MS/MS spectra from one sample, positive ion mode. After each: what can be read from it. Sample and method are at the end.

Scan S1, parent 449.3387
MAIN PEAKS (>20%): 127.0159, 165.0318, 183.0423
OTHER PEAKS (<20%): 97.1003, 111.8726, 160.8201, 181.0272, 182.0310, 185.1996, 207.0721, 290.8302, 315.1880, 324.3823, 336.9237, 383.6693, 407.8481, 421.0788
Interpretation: Ion formula probably C26H45N2O4+. A better scan would help confirm this. Much of the strong signal is not assigned to this ion. Eluted at 676 s.

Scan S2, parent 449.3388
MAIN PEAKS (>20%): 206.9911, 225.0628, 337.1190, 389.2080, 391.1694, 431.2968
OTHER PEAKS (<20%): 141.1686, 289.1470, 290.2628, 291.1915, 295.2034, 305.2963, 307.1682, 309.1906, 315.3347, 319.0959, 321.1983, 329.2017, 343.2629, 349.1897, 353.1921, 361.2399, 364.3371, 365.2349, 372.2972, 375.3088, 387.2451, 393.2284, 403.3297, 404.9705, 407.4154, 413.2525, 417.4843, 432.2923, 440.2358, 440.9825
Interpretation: Ion formula probably C26H45N2O4+. A better scan would help confirm this. Much of the strong signal is not assigned to this ion. Eluted at 686 s.

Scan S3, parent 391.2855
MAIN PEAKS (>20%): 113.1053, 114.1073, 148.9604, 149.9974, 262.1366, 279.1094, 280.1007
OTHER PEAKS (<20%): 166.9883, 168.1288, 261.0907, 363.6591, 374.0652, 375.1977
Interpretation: Ion formula probably C24H39O4+. A better scan would help confirm this. Much of the strong signal is not assigned to this ion. Eluted at 686 s.

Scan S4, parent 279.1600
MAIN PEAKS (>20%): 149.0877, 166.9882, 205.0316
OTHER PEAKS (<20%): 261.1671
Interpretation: The ion is C16H23O4+. A better scan would help confirm this. Much of the strong signal is not assigned to this ion. Eluted at 701 s.

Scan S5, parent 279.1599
MAIN PEAKS (>20%): 149.0240 [C8H5O3+ loss of C8H18O]
OTHER PEAKS (<20%): 279.1580 [C16H23O4+ precursor]
Interpretation: Ion C16H23O4+, likely [M+H]+ of C16H22O4; structure open. Class: Benzene and substituted derivatives. Estimated probability 0.85. Eluted at 733 s.
Ranked candidates for C16H22O4 [M+H]+: Dibutyl phthalate, CCCCOC(=O)c1ccccc1C(=O)OCCCC (30%); Diisobutyl phthalate, CC(C)COC(=O)c1ccccc1C(=O)OCC(C)C (8%); Octyl hydrogen phthalate, CCCCCCCCOC(=O)c1ccccc1C(=O)O (7%); Butyl isobutyl phthalate, CCCCOC(=O)c1ccccc1C(=O)OCC(C)C (3%); none of these (52%)

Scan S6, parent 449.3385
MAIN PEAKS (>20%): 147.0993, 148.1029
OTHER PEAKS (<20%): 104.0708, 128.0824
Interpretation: Ion formula probably C26H45N2O4+. A better scan would help confirm this. Much of the strong signal is not assigned to this ion. Eluted at 696 s.

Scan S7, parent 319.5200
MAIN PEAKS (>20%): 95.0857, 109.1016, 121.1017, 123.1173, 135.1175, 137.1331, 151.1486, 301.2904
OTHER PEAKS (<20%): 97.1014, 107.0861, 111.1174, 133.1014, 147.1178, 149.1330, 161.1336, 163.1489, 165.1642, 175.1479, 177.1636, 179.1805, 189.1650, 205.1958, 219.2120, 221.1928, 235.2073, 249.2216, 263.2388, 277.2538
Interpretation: Small ions: 111.1174 C8H15+, 109.1016 C8H13+, 107.0861 C8H11+, 97.1014 C7H13+, 95.0857 C7H11+. Eluted at 714 s.

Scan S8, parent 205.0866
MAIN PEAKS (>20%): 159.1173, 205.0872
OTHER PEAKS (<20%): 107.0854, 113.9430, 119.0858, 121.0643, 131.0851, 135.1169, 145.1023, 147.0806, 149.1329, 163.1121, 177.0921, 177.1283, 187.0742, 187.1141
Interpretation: Ion formula probably C12H13O3+. A better scan would help confirm this. Eluted at 693 s.

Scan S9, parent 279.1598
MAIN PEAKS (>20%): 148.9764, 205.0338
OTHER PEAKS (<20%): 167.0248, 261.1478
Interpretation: The ion is C16H23O4+. A better scan would help confirm this. Much of the strong signal is not assigned to this ion. Eluted at 710 s.

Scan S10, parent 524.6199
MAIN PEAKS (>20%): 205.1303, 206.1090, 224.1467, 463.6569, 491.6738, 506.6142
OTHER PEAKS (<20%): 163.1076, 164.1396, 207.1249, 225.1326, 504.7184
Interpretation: Likely inorganic or metal-containing ion. A better scan would help confirm this. Estimated probability 0.78. Eluted at 706 s.

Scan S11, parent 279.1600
MAIN PEAKS (>20%): 149.0239 [C8H5O3+ loss of C8H18O]
OTHER PEAKS (<20%): 279.1579 [C16H23O4+ precursor]
Interpretation: Ion C16H23O4+, likely [M+H]+ of C16H22O4; structure open. Class: Benzene and substituted derivatives. Estimated probability 0.78. Eluted at 701 s.
Ranked candidates for C16H22O4 [M+H]+: Dibutyl phthalate, CCCCOC(=O)c1ccccc1C(=O)OCCCC (30%); Diisobutyl phthalate, CC(C)COC(=O)c1ccccc1C(=O)OCC(C)C (5%); Octyl hydrogen phthalate, CCCCCCCCOC(=O)c1ccccc1C(=O)O (5%); none of these (60%)

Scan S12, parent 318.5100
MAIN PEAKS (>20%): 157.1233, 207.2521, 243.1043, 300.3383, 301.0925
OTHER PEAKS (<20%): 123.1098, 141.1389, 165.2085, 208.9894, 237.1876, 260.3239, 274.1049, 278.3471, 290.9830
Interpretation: Not annotated. Eluted at 699 s.

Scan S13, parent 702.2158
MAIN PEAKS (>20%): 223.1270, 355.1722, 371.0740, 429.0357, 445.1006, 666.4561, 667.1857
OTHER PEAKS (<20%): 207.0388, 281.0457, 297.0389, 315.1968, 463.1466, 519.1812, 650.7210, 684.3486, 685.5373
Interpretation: Likely siloxane background ion. A better scan would help confirm this. Estimated probability 0.93. Eluted at 721 s.

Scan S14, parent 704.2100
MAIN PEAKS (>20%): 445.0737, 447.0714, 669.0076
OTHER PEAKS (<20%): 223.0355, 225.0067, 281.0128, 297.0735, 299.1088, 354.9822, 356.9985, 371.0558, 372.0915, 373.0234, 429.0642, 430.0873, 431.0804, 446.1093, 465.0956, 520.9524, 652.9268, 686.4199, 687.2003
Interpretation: Likely siloxane background ion. A better scan would help confirm this. Estimated probability 0.78. Eluted at 710 s.

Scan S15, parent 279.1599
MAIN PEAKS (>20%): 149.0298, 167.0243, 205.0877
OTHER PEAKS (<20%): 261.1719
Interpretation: The ion is C16H23O4+. A better scan would help confirm this. Eluted at 681 s.

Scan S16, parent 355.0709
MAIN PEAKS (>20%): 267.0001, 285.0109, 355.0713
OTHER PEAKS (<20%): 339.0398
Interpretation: Likely siloxane background ion. Estimated probability 0.95. Eluted at 717 s.

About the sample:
MS platform: LTQ Velos ETD
Sample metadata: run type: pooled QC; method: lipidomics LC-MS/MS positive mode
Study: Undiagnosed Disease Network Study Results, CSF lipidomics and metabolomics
